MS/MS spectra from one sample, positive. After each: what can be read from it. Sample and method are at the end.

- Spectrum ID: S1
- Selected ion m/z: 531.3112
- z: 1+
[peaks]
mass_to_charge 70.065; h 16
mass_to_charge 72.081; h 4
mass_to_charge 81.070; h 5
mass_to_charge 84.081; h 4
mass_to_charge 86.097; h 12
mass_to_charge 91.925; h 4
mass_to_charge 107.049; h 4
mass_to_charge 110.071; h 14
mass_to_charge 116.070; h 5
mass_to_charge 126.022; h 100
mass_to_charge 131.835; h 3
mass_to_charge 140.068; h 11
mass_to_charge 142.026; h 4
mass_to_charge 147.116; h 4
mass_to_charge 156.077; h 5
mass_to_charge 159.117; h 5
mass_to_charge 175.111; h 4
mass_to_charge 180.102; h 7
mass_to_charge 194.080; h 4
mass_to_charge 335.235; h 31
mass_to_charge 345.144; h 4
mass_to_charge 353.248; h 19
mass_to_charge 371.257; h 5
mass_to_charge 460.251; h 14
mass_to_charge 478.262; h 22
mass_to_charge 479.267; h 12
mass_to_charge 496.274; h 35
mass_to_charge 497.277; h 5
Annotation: Best ion formula, uncertain: C26H47N2O7S+. Likely class: Steroids and steroid derivatives. It comes off at 197 s.
Peaks: 70.065 C4H8N+ | 72.081 C4H10N+ | 81.070 C6H9+ | 84.081 C5H10N+ | 86.097 C5H12N+ | 116.070 C5H10NO2+ | 126.022 C2H8NO3S+ | 159.117 C12H15+ | 180.102 C10H14NO2+ | 371.257 C24H35O3+ | 460.251 C26H38NO4S+ loss of H9NO3 | 478.262 C26H40NO5S+ loss of 2 H2O + NH3 | 479.267 C26H41NO5S+• | 496.274 C26H42NO6S+ loss of H2O + NH3
Possible structures for C26H43NO7S [M+NH4]+ (probability): 14% CC(CCC(=O)NCCS(=O)(=O)O)C1CCC2C3C(=O)C(O)C4CC(O)CCC4(C)C3CCC12C (in silico) | 86% none of these

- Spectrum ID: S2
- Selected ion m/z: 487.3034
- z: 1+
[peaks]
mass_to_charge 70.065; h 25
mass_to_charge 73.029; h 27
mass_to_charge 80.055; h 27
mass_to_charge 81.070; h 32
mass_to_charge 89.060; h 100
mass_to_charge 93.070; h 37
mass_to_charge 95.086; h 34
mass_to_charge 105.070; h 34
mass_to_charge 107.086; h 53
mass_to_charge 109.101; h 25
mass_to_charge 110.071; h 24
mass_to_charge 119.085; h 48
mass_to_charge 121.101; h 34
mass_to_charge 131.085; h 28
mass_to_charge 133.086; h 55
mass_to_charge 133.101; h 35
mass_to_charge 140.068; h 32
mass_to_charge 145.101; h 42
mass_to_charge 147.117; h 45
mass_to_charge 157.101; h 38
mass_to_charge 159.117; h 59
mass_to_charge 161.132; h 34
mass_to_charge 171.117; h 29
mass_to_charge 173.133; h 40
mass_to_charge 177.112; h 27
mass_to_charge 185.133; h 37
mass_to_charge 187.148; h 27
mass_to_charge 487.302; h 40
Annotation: By mass alone: 173.133 C13H17+, 171.117 C13H15+, 161.132 C12H17+, 159.117 C12H15+, 157.101 C12H13+, 147.117 C11H15+, 145.101 C11H13+, 133.101 C10H13+, 131.085 C10H11+, 119.085 C9H11+, 109.101 C8H13+, 107.086 C8H11+, 105.070 C8H9+, 95.086 C7H11+, 93.070 C7H9+, 89.060 C4H9O2+, 81.070 C6H9+, 73.029 C3H5O2+, 70.065 C4H8N+. Often a marker: 89.060 (polyethylene glycol unit), 70.065 (proline immonium); isomers are possible. No confident formula. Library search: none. It comes off at 198 s.

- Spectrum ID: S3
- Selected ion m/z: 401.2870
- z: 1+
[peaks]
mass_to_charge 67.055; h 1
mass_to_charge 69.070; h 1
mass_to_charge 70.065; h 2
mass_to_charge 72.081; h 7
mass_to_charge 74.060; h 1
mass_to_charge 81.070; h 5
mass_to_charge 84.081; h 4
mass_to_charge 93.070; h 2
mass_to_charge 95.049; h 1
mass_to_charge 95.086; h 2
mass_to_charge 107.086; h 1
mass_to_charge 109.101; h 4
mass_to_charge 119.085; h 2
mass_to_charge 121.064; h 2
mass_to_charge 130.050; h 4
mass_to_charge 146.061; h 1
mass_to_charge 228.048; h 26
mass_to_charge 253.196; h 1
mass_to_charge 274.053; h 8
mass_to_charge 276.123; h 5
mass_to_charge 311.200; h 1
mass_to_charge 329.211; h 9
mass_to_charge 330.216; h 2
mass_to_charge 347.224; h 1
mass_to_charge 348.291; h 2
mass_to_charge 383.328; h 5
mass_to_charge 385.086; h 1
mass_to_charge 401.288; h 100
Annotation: By mass alone: 130.050 C5H8NO3+, 119.085 C9H11+, 109.101 C8H13+, 95.086 C7H11+, 93.070 C7H9+, 84.081 C5H10N+, 81.070 C6H9+, 72.081 C4H10N+, 70.065 C4H8N+, 67.055 C5H7+. No confident formula. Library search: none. It comes off at 198 s.

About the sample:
Species: Mus musculus
Instrument: Q Exactive
Study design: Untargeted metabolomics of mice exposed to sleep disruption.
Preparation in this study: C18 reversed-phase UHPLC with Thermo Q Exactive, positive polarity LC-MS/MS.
Strain: C57BL/6N
Treatment: sleep disruption (group not specified)
Method: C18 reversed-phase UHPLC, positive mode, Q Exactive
Dataset: ONR MouseStudy
